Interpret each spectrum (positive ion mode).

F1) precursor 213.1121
[167.070, 100%] (C9H11O3+ (loss of C2H6O))
[213.112, 71%] (C11H17O4+ precursor)
[163.075, 69%] (C10H11O2+ (loss of CH6O2))
[195.099, 34%]
[150.064, 31%]
[107.053, 24%]
[152.072, 19%]
[134.035, 16%]
[95.040, 11%]
[140.053, 11%]
-> Ion C11H17O4+, likely [M+H]+ of C11H16O4; structure open. Confidence 0.82. RT 2.0 min.
Ranked candidates for C11H16O4 [M+H]+: 4-(3-hydroxypropyl)-2,6-dimethoxyphenol, COc1cc(CCCO)cc(OC)c1O 0.21; 2-(2-hydroxypropyl)-4,5-dimethoxyphenol, COc1cc(O)c(CC(C)O)cc1OC 0.05; 2-(3-hydroxypropyl)-3,5-dimethoxyphenol, COc1cc(O)c(CCCO)c(OC)c1 0.04; something else 0.70

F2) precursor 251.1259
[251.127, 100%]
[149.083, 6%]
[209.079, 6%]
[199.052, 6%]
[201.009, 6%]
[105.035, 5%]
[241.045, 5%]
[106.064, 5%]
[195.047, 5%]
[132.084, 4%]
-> Best ion formula, uncertain: C12H20NaO4+. A better scan would help confirm this. RT 1.9 min.

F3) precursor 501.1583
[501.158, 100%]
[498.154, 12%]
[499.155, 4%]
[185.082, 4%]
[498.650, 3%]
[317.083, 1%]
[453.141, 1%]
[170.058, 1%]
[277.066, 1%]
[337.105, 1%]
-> Best ion formula, uncertain: C20H30NaO13+. RT 2.1 min.

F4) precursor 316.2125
[149.060, 100%] (C9H9O2+)
[150.063, 13%]
[105.034, 10%] (C7H5O+)
[316.211, 7%] (C16H30NO5+ precursor)
[102.091, 4%]
-> Best ion formula, uncertain: C16H30NO5+. A better scan would help confirm this. Confidence 0.84. RT 2.0 min.

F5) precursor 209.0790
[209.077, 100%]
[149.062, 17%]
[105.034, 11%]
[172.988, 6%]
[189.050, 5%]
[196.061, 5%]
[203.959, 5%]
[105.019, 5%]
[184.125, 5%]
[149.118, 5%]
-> Fragments with one fitting formula: 105.019 C3H5O4+. No confident formula. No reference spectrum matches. RT 2.0 min.

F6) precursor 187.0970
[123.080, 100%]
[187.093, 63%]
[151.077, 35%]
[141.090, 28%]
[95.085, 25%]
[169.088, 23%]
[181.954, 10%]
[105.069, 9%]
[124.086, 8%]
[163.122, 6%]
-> Losses from the precursor: H2O to 169.088, 2 H2O to 151.077, CH2O2 + H2O to 123.080. Ranked ion formulas (unconfirmed): C9H15O4+ 0.86. Top candidate: [M+H]+ of C9H14O4. Assuming C9H15O4+: fragment formulas: 151.077 C9H11O2+, 123.080 C8H11O+, 105.069 C8H9+. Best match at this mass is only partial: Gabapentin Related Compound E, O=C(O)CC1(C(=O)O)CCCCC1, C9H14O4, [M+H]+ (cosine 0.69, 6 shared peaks). RT 2.2 min.

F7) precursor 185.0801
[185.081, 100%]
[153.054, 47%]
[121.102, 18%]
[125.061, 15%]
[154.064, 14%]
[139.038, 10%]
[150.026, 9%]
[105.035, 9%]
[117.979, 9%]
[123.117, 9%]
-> Best ion formula, uncertain: C9H13O4+. RT 1.9 min.

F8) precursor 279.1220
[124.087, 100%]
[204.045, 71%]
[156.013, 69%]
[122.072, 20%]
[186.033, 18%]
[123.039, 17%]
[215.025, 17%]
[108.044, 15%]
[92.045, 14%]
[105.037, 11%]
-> Fragments with one fitting formula: 124.087 C6H10N3+. No confident formula. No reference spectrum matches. RT 2.3 min.

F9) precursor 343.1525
[163.075, 100%] (C10H11O2+)
[164.080, 20%]
[105.033, 18%] (C7H5O+)
[106.043, 6%]
[215.024, 4%]
[308.989, 3%]
[153.065, 3%]
[132.101, 3%]
[162.991, 3%]
[91.057, 3%]
-> [M+H]+ of C20H22O5; a weak lead is Di(propylene glycol) dibenzoate, CC(COCC(C)OC(=O)c1ccccc1)OC(=O)c1ccccc1 or something close to it. A better scan would help confirm this. Confidence 0.60. RT 1.5 min.
Ranked candidates for C20H22O5 [M+H]+: Di(propylene glycol) dibenzoate, CC(COCC(C)OC(=O)c1ccccc1)OC(=O)c1ccccc1 0.36; 2-(2-benzoyloxypropoxy)propyl benzoate, CC(COC(=O)c1ccccc1)OCC(C)OC(=O)c1ccccc1 0.06; 3-(3-benzoyloxypropoxy)propyl benzoate, O=C(OCCCOCCCOC(=O)c1ccccc1)c1ccccc1 0.05; something else 0.53

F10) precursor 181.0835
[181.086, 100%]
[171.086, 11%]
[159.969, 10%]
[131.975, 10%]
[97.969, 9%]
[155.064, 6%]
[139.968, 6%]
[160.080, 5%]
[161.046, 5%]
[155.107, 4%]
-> Likely inorganic or metal-containing ion. A better scan would help confirm this. Confidence 0.78. RT 1.1 min.

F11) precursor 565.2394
[251.124, 100%] (C12H20NaO4+)
[252.136, 17%] (C14H20O4+•)
[337.105, 16%] (C18H18NaO5+)
[338.112, 7%]
[385.170, 5%]
[563.143, 5%]
[195.830, 5%]
[398.191, 4%]
[237.128, 4%] (C17H17O+)
[517.122, 4%]
-> Best ion formula, uncertain: C30H38NaO9+. A better scan would help confirm this. Confidence 0.77. RT 2.1 min.
Ranked candidates for C30H38O9 [M+Na]+: 7-Deacetoxy-7-Oxokhivorin, CC(=O)OC1CC(OC(C)=O)C2(C)C(CC(=O)C3(C)C2CCC2(C)C(c4ccoc4)OC(=O)C4OC423)C1(C)C 0.16; something else 0.84

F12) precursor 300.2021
[283.177, 100%] (C12H27O7+ (loss of NH3))
[89.060, 18%] (C4H9O2+)
[133.085, 17%]
[284.183, 14%]
[283.140, 10%]
[116.071, 9%]
[269.974, 7%]
[281.192, 6%]
[253.080, 6%]
[255.224, 6%]
-> Tentatively Hexaethylene glycol, OCCOCCOCCOCCOCCOCCO (C12H26O7, [M+NH4]+). A better scan would help confirm this. Confidence 0.54. RT 1.8 min.
Ranked candidates for C12H26O7 [M+NH4]+: Hexaethylene glycol, OCCOCCOCCOCCOCCOCCO 0.54; something else 0.46

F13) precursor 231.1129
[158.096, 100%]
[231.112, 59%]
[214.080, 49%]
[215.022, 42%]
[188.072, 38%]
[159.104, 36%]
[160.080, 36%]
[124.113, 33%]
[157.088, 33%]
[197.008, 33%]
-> Fragments with one fitting formula: 158.096 C11H12N+, 124.113 C8H14N+. No confident formula. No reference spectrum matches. RT 1.8 min.

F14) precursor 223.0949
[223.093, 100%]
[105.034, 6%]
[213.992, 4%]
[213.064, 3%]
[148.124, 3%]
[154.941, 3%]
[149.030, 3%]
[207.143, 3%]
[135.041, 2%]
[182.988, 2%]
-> Best ion formula, uncertain: C10H16NaO4+. A better scan would help confirm this. RT 1.5 min.

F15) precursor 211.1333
[149.059, 100%]
[169.123, 39%] (C10H17O2+ (loss of C2H2O))
[95.049, 29%] (C6H7O+)
[99.045, 24%] (C5H7O2+)
[105.033, 19%] (C7H5O+)
[153.092, 18%]
[151.112, 10%] (C10H15O+ (loss of C2H4O2))
[106.035, 9%]
[96.085, 8%]
[100.053, 8%]
-> Ion C12H19O3+, likely [M+H]+ of C12H18O3; structure open. A better scan would help confirm this. Confidence 0.89. RT 2.2 min.

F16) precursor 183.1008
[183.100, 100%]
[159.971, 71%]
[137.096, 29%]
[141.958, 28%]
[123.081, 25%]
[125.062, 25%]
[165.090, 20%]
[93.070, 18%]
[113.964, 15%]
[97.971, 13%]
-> Losses from the precursor: H2O to 165.090, CH2O2 to 137.096. Fragments with one fitting formula: 123.081 C8H11O+, 93.070 C7H9+. No confident formula. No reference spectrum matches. RT 1.6 min.

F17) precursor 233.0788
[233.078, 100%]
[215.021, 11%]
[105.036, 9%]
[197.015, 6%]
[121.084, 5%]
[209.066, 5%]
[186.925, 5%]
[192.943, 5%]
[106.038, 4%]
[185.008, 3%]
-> Ion formula C11H14NaO4+; adduct and structure open. Another ion of the same compound would help confirm this. RT 1.6 min.

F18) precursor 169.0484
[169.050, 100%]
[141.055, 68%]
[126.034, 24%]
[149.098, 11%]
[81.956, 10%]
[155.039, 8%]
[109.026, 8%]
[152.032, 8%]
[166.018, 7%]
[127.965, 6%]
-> Ion formula C8H9O4+; adduct and structure open. A better scan would help confirm this. RT 1.6 min.

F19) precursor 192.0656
[146.061, 100%] (C9H8NO+ (loss of CH2O2))
[174.057, 47%]
[132.044, 7%] (C8H6NO+ (loss of C2H4O2))
[128.053, 7%]
[169.078, 5%]
[147.063, 4%]
[131.086, 4%]
[163.034, 3%]
[118.065, 3%]
[133.046, 3%]
-> Likely (2-oxo-2,3-dihydro-1H-indol-3-yl)acetic acid, O=C(O)CC1C(O)=Nc2ccccc21 (C10H9NO3, [M+H]+). Likely class: Indoles and derivatives. A better scan would help confirm this. Confidence 0.73. RT 2.2 min.
Ranked candidates for C10H9NO3 [M+H]+: (2-oxo-2,3-dihydro-1H-indol-3-yl)acetic acid, O=C(O)CC1C(O)=Nc2ccccc21 0.73; 4-hydroxy-1,2-dihydroquinoline-2-carboxylic acid, O=C(O)C1C=C(O)c2ccccc2N1 0.03; something else 0.24

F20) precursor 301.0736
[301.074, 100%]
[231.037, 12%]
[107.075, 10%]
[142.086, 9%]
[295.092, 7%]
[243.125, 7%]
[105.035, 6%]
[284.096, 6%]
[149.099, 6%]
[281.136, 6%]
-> Best ion formula, uncertain: C16H14ClN2O2+. A better scan would help confirm this. RT 2.2 min.

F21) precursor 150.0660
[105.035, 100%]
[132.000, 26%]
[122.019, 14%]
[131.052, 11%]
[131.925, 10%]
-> Ion formula C7H8N3O+; adduct and structure open. A better scan would help confirm this. RT 1.4 min.

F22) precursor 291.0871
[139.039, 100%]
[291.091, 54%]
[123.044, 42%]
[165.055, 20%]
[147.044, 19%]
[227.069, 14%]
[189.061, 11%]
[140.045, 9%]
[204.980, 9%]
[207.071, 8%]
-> No confident formula. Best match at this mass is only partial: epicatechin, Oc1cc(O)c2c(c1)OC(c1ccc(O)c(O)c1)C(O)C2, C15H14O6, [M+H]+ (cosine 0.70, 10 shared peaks). RT 1.6 min.

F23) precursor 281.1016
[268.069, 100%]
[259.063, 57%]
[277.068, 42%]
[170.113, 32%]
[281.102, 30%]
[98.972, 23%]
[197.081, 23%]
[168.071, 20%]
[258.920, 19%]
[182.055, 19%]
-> Best ion formula, uncertain: C14H17O6+. A better scan would help confirm this. Much of the strong signal is not assigned to this ion. RT 2.1 min.

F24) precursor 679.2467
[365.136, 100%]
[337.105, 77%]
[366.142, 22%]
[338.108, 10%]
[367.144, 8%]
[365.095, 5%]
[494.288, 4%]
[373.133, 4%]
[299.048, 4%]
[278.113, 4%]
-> No confident formula. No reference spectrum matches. RT 2.3 min.

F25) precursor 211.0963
[149.060, 100%] (C9H9O2+ (loss of C2H6O2))
[105.033, 52%] (C7H5O+)
[95.085, 10%] (C7H11+)
[150.064, 9%]
[127.080, 8%]
[118.921, 7%]
[175.025, 7%]
[109.058, 7%]
[131.081, 6%]
[167.110, 6%]
-> Tentatively 2-(2-Hydroxyethoxy)ethyl benzoate, O=C(OCCOCCO)c1ccccc1 (C11H14O4, [M+H]+). A better scan would help confirm this. Confidence 0.52. RT 1.3 min.
Ranked candidates for C11H14O4 [M+H]+: 2-(2-Hydroxyethoxy)ethyl benzoate, O=C(OCCOCCO)c1ccccc1 0.52; something else 0.48

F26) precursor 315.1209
[149.060, 100%] (C9H9O2+)
[150.063, 13%]
[105.035, 10%]
-> Likely Diethylene glycol dibenzoate, O=C(OCCOCCOC(=O)c1ccccc1)c1ccccc1 (C18H18O5, [M+H]+). A better scan would help confirm this. Confidence 0.82. RT 1.0 min.
Ranked candidates for C18H18O5 [M+H]+: Diethylene glycol dibenzoate, O=C(OCCOCCOC(=O)c1ccccc1)c1ccccc1 0.82; something else 0.18

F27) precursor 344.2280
[163.076, 100%] (C10H11O2+)
[327.201, 61%] (C14H31O8+ (loss of NH3))
[89.059, 28%] (C4H9O2+)
[105.033, 26%] (C7H5O+)
[133.084, 18%]
[164.077, 9%]
[328.209, 8%]
[185.081, 8%] (C9H13O4+)
[177.112, 6%] (C8H17O4+)
[329.204, 4%]
-> Likely heptaethylene glycol, OCCOCCOCCOCCOCCOCCOCCO (C14H30O8, [M+NH4]+). Confidence 0.85. RT 2.1 min.
Ranked candidates for C14H30O8 [M+NH4]+: heptaethylene glycol, OCCOCCOCCOCCOCCOCCOCCO 0.85; something else 0.15

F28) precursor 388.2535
[371.228, 100%] (C16H35O9+ (loss of NH3))
[89.059, 45%] (C4H9O2+)
[133.085, 45%]
[388.249, 29%]
[177.113, 17%] (C8H17O4+)
[372.236, 14%]
[221.139, 9%]
[131.074, 4%]
[281.104, 4%]
[283.179, 3%]
-> Likely Octaethylene glycol, OCCOCCOCCOCCOCCOCCOCCOCCO (C16H34O9, [M+NH4]+). A better scan would help confirm this. Confidence 0.78. RT 2.3 min.
Ranked candidates for C16H34O9 [M+NH4]+: Octaethylene glycol, OCCOCCOCCOCCOCCOCCOCCOCCO 0.78; something else 0.22

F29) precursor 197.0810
[197.080, 100%] (C10H13O4+ precursor)
[151.040, 96%] (C8H7O3+ (loss of C2H6O))
[179.072, 56%]
[125.060, 46%] (C7H9O2+ (loss of C3H4O2))
[181.088, 19%]
[149.060, 13%] (C9H9O2+ (loss of CH4O2))
[185.059, 10%]
[175.083, 9%]
[179.827, 9%]
[95.091, 8%]
-> Ion C10H13O4+, likely [M+H]+ of C10H12O4; structure open. A better scan would help confirm this. Confidence 0.93. RT 2.0 min.
Ranked candidates for C10H12O4 [M+H]+: beta-Hydroxypropiovanillone, COc1cc(C(=O)CCO)ccc1O 0.11; something else 0.89

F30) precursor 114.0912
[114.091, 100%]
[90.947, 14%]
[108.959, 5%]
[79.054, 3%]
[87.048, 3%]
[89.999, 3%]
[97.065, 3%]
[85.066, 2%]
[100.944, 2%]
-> Ion formula C6H12NO+; adduct and structure open. RT 1.0 min.

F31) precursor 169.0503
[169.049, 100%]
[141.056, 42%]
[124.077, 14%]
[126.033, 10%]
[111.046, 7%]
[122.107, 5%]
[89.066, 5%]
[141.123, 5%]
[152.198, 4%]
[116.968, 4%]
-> Ion formula C8H9O4+; adduct and structure open. A better scan would help confirm this. RT 1.6 min.

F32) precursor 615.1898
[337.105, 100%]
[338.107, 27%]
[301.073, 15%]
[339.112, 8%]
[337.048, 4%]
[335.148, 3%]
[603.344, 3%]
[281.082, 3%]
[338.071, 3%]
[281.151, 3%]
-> No confident formula. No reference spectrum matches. RT 2.2 min.

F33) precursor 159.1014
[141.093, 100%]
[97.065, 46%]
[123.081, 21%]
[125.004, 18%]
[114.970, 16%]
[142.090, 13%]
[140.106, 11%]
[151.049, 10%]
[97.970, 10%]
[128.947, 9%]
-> Ion formula C8H15O3+; adduct and structure open. A better scan would help confirm this. RT 1.1 min.

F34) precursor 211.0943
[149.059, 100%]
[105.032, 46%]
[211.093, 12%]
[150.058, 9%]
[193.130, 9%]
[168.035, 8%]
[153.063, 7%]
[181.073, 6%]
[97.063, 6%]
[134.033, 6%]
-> Best ion formula, uncertain: C9H16NaO4+. A better scan would help confirm this. RT 1.9 min.

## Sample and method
Sample origin: Homo sapiens
MS platform: maXis
Preparation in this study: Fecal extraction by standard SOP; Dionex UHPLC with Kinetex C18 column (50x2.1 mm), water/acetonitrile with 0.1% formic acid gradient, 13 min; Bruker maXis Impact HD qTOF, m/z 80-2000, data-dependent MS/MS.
Material: feces
Dataset: Danone fermentation study
Keywords: fecal, fermentation, fermented foods
